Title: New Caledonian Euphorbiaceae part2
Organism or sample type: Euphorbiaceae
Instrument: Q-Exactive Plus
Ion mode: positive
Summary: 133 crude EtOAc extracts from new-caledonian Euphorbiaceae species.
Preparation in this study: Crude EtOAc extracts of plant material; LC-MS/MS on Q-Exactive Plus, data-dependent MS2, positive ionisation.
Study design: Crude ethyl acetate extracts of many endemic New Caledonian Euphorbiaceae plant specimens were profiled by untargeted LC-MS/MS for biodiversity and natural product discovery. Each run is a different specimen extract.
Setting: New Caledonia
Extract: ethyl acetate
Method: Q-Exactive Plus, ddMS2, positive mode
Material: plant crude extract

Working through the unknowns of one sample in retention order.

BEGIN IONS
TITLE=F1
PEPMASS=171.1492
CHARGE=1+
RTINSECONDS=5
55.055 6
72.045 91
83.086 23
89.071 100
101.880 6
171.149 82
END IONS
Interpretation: Fragments with one fitting formula: 89.071 C3H9N2O+, 83.086 C6H11+, 72.045 C3H6NO+. No formula scored well. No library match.

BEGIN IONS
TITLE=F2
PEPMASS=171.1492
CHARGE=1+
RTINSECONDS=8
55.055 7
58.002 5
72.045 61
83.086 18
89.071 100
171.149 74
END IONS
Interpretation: Fragments with one fitting formula: 89.071 C3H9N2O+, 83.086 C6H11+, 72.045 C3H6NO+, 55.055 C4H7+. No formula scored well. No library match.

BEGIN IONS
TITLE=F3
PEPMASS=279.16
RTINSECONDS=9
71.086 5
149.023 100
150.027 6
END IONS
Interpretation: No formula scored well. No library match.

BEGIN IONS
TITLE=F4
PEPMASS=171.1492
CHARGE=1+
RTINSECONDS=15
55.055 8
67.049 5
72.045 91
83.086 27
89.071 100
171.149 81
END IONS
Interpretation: Fragments with one fitting formula: 89.071 C3H9N2O+, 83.086 C6H11+, 72.045 C3H6NO+, 55.055 C4H7+. No formula scored well. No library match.

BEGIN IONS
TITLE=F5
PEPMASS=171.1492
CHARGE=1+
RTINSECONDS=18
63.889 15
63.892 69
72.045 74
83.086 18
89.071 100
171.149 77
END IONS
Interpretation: Fragments with one fitting formula: 89.071 C3H9N2O+, 83.086 C6H11+, 72.045 C3H6NO+. No formula scored well. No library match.

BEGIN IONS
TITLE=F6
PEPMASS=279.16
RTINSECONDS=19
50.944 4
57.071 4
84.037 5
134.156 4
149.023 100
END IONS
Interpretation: No formula scored well. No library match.

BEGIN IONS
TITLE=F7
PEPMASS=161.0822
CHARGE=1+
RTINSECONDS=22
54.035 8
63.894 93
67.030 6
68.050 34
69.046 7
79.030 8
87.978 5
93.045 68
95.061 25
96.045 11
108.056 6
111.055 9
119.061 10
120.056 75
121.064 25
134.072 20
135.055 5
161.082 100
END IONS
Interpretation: Fragments with one fitting formula: 134.072 C7H8N3+, 120.056 C6H6N3+, 119.061 C7H7N2+, 108.056 C5H6N3+, 96.045 C5H6NO+, 93.045 C5H5N2+, 79.030 C4H3N2+, 68.050 C4H6N+, 67.030 C3H3N2+. No formula scored well. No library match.

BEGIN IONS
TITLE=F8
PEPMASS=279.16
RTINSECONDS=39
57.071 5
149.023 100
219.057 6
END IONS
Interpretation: Fragments with one fitting formula: 149.023 C8H5O3+. Commonly read as 149.023 (phthalate), though other structures fit. No formula scored well. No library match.

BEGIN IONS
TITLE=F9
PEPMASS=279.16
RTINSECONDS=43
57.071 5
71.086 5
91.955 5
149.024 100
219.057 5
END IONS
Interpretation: No formula scored well. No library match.

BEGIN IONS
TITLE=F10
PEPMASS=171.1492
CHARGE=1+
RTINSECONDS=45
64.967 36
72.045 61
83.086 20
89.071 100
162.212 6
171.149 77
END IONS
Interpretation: Fragments with one fitting formula: 89.071 C3H9N2O+, 83.086 C6H11+, 72.045 C3H6NO+. No formula scored well. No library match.

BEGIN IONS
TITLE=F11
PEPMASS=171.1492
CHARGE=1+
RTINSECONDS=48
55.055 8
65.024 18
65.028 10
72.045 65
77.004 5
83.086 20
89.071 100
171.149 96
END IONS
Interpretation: Fragments with one fitting formula: 89.071 C3H9N2O+, 83.086 C6H11+, 72.045 C3H6NO+. No formula scored well. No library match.

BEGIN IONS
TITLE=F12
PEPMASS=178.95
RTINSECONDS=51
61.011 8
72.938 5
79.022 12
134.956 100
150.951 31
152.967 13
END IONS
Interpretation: Likely inorganic or metal-containing ion. Confidence 0.80.

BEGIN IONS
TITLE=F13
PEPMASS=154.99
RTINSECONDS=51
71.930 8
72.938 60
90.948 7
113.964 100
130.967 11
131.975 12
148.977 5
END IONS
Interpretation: Likely inorganic or metal-containing ion. Confidence 0.80.

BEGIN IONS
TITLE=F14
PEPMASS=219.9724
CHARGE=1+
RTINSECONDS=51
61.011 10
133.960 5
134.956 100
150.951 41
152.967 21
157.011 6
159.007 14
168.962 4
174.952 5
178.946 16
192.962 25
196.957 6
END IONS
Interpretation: Likely inorganic or metal-containing ion. Confidence 0.80.

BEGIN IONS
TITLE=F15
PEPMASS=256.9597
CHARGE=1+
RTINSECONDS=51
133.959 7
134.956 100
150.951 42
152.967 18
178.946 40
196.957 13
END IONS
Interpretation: Likely inorganic or metal-containing ion. Confidence 0.80.

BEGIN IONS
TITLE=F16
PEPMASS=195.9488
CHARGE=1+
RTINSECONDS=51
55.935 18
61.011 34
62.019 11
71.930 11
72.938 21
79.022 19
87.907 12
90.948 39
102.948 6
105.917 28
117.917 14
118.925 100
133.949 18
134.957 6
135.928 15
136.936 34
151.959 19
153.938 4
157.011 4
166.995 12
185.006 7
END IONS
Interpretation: Likely inorganic or metal-containing ion. Confidence 0.80.

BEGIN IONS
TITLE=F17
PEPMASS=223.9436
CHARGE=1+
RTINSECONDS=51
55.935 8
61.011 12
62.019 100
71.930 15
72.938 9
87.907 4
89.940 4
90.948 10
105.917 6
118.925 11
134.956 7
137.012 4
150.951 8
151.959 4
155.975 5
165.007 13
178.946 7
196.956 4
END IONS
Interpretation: Likely inorganic or metal-containing ion. Confidence 0.80.

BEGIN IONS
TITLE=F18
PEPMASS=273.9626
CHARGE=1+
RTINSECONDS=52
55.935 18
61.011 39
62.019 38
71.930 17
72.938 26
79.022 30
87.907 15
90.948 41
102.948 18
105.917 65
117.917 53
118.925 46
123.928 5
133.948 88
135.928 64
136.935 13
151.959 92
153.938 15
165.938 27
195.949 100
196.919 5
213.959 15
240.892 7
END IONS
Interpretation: Likely inorganic or metal-containing ion. Confidence 0.80.

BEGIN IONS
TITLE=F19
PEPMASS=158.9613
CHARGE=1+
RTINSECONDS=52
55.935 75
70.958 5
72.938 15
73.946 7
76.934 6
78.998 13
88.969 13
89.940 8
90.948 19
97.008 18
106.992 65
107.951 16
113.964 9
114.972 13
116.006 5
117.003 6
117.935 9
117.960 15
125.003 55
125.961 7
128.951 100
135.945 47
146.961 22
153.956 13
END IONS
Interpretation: Likely inorganic or metal-containing ion. Confidence 0.80.
